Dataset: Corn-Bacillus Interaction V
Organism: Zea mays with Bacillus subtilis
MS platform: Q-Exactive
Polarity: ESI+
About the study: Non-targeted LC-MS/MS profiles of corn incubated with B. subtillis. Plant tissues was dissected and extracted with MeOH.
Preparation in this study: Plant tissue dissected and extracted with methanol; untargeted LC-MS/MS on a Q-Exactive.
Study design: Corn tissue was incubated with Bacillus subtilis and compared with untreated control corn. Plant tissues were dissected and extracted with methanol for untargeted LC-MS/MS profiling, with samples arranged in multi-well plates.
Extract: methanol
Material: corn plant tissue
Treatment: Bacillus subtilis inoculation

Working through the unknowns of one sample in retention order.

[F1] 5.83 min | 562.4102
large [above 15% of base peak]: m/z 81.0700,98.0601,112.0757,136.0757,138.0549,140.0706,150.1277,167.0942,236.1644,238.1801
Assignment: Tentative composition C33H56NO6+. (p = 0.76).
Peak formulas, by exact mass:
  81.0700 = C6H9+
  98.0601 = C5H8NO+
  112.0757 = C6H10NO+
  136.0757 = C8H10NO+
  138.0549 = C7H8NO2+
  140.0706 = C7H10NO2+
  150.1277 = C10H16N+
  167.0942 = C9H13NO2+•
  236.1644 = C14H22NO2+
  238.1801 = C14H24NO2+

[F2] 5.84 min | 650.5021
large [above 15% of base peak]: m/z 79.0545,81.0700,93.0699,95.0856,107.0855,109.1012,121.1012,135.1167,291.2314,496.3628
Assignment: Low-mass fragments fit 135.1167 C10H15+, 121.1012 C9H13+, 109.1012 C8H13+, 107.0855 C8H11+, 95.0856 C7H11+, 93.0699 C7H9+, 81.0700 C6H9+, 79.0545 C6H7+. Formula: undetermined. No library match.

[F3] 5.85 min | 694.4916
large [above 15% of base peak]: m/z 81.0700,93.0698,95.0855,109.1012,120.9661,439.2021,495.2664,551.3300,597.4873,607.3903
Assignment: Low-mass fragments fit 109.1012 C8H13+, 95.0855 C7H11+, 93.0698 C7H9+, 81.0700 C6H9+. Formula: undetermined. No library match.

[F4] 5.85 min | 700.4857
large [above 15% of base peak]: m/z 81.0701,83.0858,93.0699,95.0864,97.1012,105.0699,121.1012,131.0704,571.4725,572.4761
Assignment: Low-mass fragments fit 131.0704 C6H11O3+, 121.1012 C9H13+, 105.0699 C8H9+, 97.1012 C7H13+, 93.0699 C7H9+, 83.0858 C6H11+, 81.0701 C6H9+. Formula: undetermined. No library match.

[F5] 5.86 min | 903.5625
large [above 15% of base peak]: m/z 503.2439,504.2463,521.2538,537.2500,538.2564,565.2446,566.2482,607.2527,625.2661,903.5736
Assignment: Tentative composition C55H75N4O7+. A better scan would help confirm this. (p = 0.79).
Peak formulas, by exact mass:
  537.2500 = C32H33N4O4+
  565.2446 = C33H33N4O5+
  607.2527 = C35H35N4O6+
  625.2661 = C35H37N4O7+
  903.5736 = C55H75N4O7+ (precursor)
Chance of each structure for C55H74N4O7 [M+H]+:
  C=Cc1c(C)c2cc3nc(c4c5nc(cc6[nH]c(cc1[nH]2)c(C)c6CC)C(C)=C5C(=O)OC4(O)C(=O)OC)C(CCC(=O)OCC=C(C)CCCC(C)CCCC(C)CCCC(C)C)C3C (0.10)
  none of these (0.90)

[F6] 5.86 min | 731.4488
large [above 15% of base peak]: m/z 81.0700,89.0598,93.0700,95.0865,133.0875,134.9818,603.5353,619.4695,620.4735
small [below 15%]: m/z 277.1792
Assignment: Low-mass fragments fit 93.0700 C7H9+, 89.0598 C4H9O2+, 81.0700 C6H9+. Commonly read as 89.0598 (polyethylene glycol unit), though other structures fit. Formula: undetermined. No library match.

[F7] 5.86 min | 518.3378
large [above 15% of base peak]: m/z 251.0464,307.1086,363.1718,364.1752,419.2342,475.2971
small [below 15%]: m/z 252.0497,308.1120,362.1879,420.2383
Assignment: Tentative composition C30H49NO4P+. (p = 0.70).
Peak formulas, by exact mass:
  251.0464 = C12H12O4P+
  307.1086 = C16H20O4P+
  362.1879 = C20H29NO3P+
  363.1718 = C20H28O4P+
  419.2342 = C24H36O4P+ (C6H13N lost)
  475.2971 = C28H44O4P+ (C2H5N lost)
Chance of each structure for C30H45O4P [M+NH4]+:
  C=COP(=O)(Oc1ccc(C(C)(C)C)cc1C(C)(C)C)Oc1ccc(C(C)(C)C)cc1C(C)(C)C (in silico) (0.18)
  none of these (0.82)

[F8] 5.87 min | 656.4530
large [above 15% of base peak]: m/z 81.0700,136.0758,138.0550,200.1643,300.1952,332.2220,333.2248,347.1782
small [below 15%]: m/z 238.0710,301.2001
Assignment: Low-mass fragments fit 138.0550 C7H8NO2+, 136.0758 C8H10NO+, 81.0700 C6H9+. Commonly read as 136.0758 (tyrosine immonium), though other structures fit. Candidate ion formulas, none certain: C34H67NNaO7S+ 0.11. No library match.

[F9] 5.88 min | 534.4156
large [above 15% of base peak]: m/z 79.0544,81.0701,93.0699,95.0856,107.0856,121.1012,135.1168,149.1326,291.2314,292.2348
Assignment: Tentative composition C32H56NO5+.
Peak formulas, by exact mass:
  79.0544 = C6H7+
  81.0701 = C6H9+
  93.0699 = C7H9+
  95.0856 = C7H11+
  107.0856 = C8H11+
  121.1012 = C9H13+
  135.1168 = C10H15+
  149.1326 = C11H17+
  291.2314 = C19H31O2+

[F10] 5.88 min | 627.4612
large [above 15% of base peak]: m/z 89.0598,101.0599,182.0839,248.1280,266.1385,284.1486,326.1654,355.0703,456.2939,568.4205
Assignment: Low-mass fragments fit 101.0599 C5H9O2+, 89.0598 C4H9O2+. Commonly read as 89.0598 (polyethylene glycol unit), though other structures fit. Formula: undetermined. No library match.

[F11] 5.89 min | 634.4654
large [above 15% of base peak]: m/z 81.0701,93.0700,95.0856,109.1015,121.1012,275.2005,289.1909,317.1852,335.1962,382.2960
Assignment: Low-mass fragments fit 121.1012 C9H13+, 109.1015 C8H13+, 95.0856 C7H11+, 93.0700 C7H9+, 81.0701 C6H9+. Formula: undetermined. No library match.

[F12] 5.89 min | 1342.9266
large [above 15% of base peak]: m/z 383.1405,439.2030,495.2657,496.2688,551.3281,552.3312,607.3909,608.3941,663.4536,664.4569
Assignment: Tentative composition C84H130NO8P2+. Another ion of the same compound would help confirm this. Much of the strong signal is not assigned to this ion.

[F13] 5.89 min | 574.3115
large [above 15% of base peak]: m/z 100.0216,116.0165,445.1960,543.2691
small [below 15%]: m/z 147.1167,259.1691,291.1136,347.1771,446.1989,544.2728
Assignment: Losses from the precursor: CH5N to 543.2691. Low-mass fragments fit 147.1167 C11H15+. Candidate ion formulas, none certain: C32H49NO4PS+ 0.11. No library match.

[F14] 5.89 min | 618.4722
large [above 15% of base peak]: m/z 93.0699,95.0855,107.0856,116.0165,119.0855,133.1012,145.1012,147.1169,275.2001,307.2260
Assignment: Low-mass fragments fit 147.1169 C11H15+, 145.1012 C11H13+, 133.1012 C10H13+, 119.0855 C9H11+, 107.0856 C8H11+, 95.0855 C7H11+, 93.0699 C7H9+. Formula: undetermined. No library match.

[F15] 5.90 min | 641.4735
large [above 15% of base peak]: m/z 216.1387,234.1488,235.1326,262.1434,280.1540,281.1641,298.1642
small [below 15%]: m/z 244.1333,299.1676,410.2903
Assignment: Tentative composition C35H65N2O8+. (p = 0.67).
Peak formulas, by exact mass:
  216.1387 = C14H18NO+
  234.1488 = C14H20NO2+
  235.1326 = C14H19O3+
  244.1333 = C15H18NO2+
  262.1434 = C15H20NO3+
  280.1540 = C15H22NO4+
  281.1641 = C18H21N2O+
  298.1642 = C15H24NO5+
  410.2903 = C23H40NO5+
